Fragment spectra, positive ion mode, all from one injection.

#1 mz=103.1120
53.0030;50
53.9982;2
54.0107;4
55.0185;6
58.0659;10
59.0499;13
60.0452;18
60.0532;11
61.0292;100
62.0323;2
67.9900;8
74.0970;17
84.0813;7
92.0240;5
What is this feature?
Low-mass fragments fit 74.0970 C4H12N+. No formula scored well. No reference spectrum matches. Observed at 15.9 min.

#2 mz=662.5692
57.0707;23 C4H9+
67.0549;17 C5H7+
71.0862;22 C5H11+
79.0548;11 C6H7+
81.0704;22 C6H9+
85.1017;14 C6H13+
91.0546;17 C7H7+
93.0703;13 C7H9+
95.0860;21 C7H11+
105.0702;16 C8H9+
119.0856;15 C9H11+
133.1014;11 C10H13+
203.1792;18 C15H23+
269.2260;14
287.2368;25 C20H31O+
341.3046;100
361.2736;17 C23H37O3+
495.2663;17
What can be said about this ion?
The ion is C41H76NO5+. Class: Glycerolipids. Estimated probability 1.00. Observed at 15.9 min.

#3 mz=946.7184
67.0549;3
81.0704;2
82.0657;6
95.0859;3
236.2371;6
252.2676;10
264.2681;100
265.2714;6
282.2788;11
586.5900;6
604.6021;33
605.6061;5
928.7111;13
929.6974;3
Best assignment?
The ion is C52H100NO13+. Observed at 15.9 min.

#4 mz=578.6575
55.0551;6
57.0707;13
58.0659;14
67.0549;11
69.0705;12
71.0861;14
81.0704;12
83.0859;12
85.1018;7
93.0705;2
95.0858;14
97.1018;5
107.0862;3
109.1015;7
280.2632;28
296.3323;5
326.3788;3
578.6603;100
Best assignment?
Low-mass fragments fit 109.1015 C8H13+, 107.0862 C8H11+, 97.1018 C7H13+, 95.0858 C7H11+, 93.0705 C7H9+, 85.1018 C6H13+, 83.0859 C6H11+, 81.0704 C6H9+, 71.0861 C5H11+, 69.0705 C5H9+, 67.0549 C5H7+. No formula scored well. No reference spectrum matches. Observed at 15.9 min.

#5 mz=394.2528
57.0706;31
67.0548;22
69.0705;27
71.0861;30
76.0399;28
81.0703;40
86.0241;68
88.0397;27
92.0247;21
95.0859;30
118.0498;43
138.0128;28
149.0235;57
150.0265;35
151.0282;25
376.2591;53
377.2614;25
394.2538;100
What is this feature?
Low-mass fragments fit 118.0498 C4H8NO3+, 95.0859 C7H11+, 92.0247 C4H2N3+, 88.0397 C3H6NO2+, 86.0241 C3H4NO2+, 81.0703 C6H9+, 76.0399 C2H6NO2+, 71.0861 C5H11+, 69.0705 C5H9+, 67.0548 C5H7+. No formula scored well. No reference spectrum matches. Observed at 15.9 min.

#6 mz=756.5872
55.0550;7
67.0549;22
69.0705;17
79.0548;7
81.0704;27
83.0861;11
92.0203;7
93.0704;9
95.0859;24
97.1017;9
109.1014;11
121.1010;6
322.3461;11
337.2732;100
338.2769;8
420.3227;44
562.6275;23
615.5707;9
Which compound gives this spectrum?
The ion is C43H83NO7P+. Observed at 15.9 min.

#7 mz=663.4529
57.0707;29 C4H9+
67.0549;18 C5H7+
71.0862;25 C5H11+
81.0704;24 C6H9+
85.1017;17 C6H13+
91.0545;16 C7H7+
95.0860;27 C7H11+
203.1792;21 C15H23+
287.2358;22
327.0773;25
341.3045;100
342.3077;27
383.1404;22 C22H24O4P+
439.2035;28 C26H32O4P+
495.2663;46 C30H40O4P+
551.3293;17 C34H48O4P+
607.3902;21
663.4532;23 C42H64O4P+ (precursor)
Annotation?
Best ion formula, uncertain: C42H64O4P+. Estimated probability 0.57. Observed at 15.9 min.
Possible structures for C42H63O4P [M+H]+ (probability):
- Tris(2,4-di-tert-butylphenyl)phosphate, CC(C)(C)c1ccc(OP(=O)(Oc2ccc(C(C)(C)C)cc2C(C)(C)C)Oc2ccc(C(C)(C)C)cc2C(C)(C)C)c(C(C)(C)C)c1, p=21%
- none of these, p=79%

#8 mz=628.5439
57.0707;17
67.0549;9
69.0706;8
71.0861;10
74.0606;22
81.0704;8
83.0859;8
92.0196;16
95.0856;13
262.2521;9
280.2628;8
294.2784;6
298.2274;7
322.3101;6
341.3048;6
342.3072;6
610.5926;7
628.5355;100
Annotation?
Low-mass fragments fit 95.0856 C7H11+, 83.0859 C6H11+, 81.0704 C6H9+, 74.0606 C3H8NO+, 71.0861 C5H11+, 69.0706 C5H9+, 67.0549 C5H7+. No formula scored well. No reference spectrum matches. Observed at 15.9 min.

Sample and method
Species: Homo sapiens
Instrument: Q-Exactive MS
Study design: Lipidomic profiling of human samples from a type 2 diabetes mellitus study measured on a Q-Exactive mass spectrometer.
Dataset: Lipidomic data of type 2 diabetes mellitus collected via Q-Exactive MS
